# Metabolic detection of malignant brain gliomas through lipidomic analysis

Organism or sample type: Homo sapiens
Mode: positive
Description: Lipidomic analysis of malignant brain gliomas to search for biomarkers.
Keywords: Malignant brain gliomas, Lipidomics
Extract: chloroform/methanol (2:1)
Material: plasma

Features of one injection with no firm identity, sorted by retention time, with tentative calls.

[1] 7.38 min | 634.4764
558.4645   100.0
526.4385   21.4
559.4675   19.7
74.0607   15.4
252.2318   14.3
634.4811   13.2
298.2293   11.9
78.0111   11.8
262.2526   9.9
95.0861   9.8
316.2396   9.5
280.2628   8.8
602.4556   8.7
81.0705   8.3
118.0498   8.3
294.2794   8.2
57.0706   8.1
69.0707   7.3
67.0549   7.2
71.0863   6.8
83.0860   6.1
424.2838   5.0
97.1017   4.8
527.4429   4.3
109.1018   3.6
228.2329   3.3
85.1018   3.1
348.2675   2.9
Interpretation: Low-mass fragments fit 118.0498 C4H8NO3+, 95.0861 C7H11+, 83.0860 C6H11+, 81.0705 C6H9+, 74.0607 C3H8NO+, 71.0863 C5H11+, 69.0707 C5H9+, 67.0549 C5H7+, 57.0706 C4H9+. Formula candidates: C36H64N3O6+ 0.10. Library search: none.

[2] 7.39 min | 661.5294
520.5087   100.0 (C34H66NO2+)
264.2682   68.3 (C18H34N+)
502.4967   52.0 (C34H64NO+)
280.2626   27.2 (C18H34NO+)
521.5125   24.1
67.0550   18.9 (C5H7+)
83.0860   16.1 (C6H11+)
95.0861   13.8 (C7H11+)
79.0549   10.0 (C6H7+)
97.1017   8.7 (C7H13+)
81.0705   8.6 (C6H9+)
69.0706   8.6 (C5H9+)
503.5007   7.4
93.0705   7.4 (C7H9+)
281.2679   6.2
55.0550   5.1 (C4H7+)
449.4137   5.0
57.0345   4.6 (C3H5O+)
71.0861   4.5 (C5H11+)
89.0598   4.5
82.0660   4.1 (C5H8N+)
124.9784   4.0
199.0260   3.9
Interpretation: Likely the lipid PE-Cer 34:1;O2 (C36H73N2O6P, [M+H]+). (p = 0.78)

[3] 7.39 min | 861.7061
184.0733   100.0
86.0970   17.0 (C5H12N+)
124.9999   10.8 (C2H6O4P+)
185.0770   3.3
60.0815   3.2
861.7020   3.0 (C48H98N2O8P+ precursor)
104.1074   1.7
71.0736   1.2
Interpretation: Ion C48H98N2O8P+, likely [M+NH4]+ of C48H94NO8P; structure open. (p = 0.78)

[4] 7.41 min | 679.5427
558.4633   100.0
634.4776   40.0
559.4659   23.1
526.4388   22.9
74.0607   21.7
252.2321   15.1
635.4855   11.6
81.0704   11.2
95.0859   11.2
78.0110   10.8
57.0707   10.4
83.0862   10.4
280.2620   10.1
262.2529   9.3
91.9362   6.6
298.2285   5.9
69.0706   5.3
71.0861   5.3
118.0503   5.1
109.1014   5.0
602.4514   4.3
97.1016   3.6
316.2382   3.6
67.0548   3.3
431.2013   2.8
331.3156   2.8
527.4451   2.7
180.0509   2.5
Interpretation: Low-mass fragments fit 118.0503 C4H8NO3+, 109.1014 C8H13+, 95.0859 C7H11+, 83.0862 C6H11+, 81.0704 C6H9+, 74.0607 C3H8NO+, 71.0861 C5H11+, 69.0706 C5H9+, 57.0707 C4H9+. No confident formula. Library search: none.

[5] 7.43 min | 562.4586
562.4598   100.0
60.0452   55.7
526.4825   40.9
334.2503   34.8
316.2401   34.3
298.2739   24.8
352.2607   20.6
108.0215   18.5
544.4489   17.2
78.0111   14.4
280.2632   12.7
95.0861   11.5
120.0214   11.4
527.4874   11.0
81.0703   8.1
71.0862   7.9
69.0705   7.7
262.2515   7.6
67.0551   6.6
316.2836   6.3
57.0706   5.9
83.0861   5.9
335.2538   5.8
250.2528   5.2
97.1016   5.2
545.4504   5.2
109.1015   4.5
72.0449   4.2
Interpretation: Precursor loses H2O to 544.4489, HCl to 526.4825. Low-mass fragments fit 109.1015 C8H13+, 97.1016 C7H13+, 95.0861 C7H11+, 83.0861 C6H11+, 81.0703 C6H9+, 72.0449 C3H6NO+, 71.0862 C5H11+, 69.0705 C5H9+, 67.0551 C5H7+, 60.0452 C2H6NO+, 57.0706 C4H9+. No confident formula. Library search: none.

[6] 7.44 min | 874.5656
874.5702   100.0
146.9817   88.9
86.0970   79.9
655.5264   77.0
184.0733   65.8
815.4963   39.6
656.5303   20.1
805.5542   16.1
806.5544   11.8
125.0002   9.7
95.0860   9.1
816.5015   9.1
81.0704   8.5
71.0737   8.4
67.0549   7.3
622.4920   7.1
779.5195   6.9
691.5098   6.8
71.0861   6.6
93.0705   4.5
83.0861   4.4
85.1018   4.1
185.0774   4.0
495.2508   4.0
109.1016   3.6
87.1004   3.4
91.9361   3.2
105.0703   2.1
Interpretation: Precursor loses C3H9N to 815.4963. Low-mass fragments fit 95.0860 C7H11+, 93.0705 C7H9+, 86.0970 C5H12N+, 81.0704 C6H9+, 71.0861 C5H11+, 67.0549 C5H7+. No confident formula. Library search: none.

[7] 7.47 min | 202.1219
202.1226   100.0 (C13H16NO+ precursor)
174.0913   38.6 (C11H12NO+ (C2H4 lost))
175.0945   3.1
102.0918   1.5 (C5H12NO+)
173.0834   1.5
145.0880   0.8
Interpretation: [M+H]+ of C13H15NO; best candidate, uncertain: 6-ethoxy-2,4-dimethylquinoline, CCOc1ccc2nc(C)cc(C)c2c1. (p = 0.66).
Structure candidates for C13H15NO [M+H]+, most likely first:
6-ethoxy-2,4-dimethylquinoline, CCOc1ccc2nc(C)cc(C)c2c1 (0.66)
none of these (0.34)

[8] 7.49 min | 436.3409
149.0234   100.0 (C8H5O3+)
71.0863   16.2 (C5H11+)
167.0338   14.9 (C8H7O4+)
57.0707   7.4 (C4H9+)
279.1577   4.8
150.0267   4.5
113.1330   2.4
391.2838   1.9
Interpretation: Ion C26H46NO4+, likely [M+NH4]+ of C26H42O4; structure open. Class: Benzene and substituted derivatives. (p = 0.93).
Structure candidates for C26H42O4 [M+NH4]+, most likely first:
Dinonyl phthalate, CCCCCCCCCOC(=O)c1ccccc1C(=O)OCCCCCCCCC (0.11)
Octyl decyl phthalate, CCCCCCCCCCOC(=O)c1ccccc1C(=O)OCCCCCCCC (0.05)
1-O-heptyl 2-O-undecyl benzene-1,2-dicarboxylate, CCCCCCCCCCCOC(=O)c1ccccc1C(=O)OCCCCCCC (0.04)
bis(2-ethylheptyl) benzene-1,2-dicarboxylate, CCCCCC(CC)COC(=O)c1ccccc1C(=O)OCC(CC)CCCCC (0.03)
none of these (0.77)
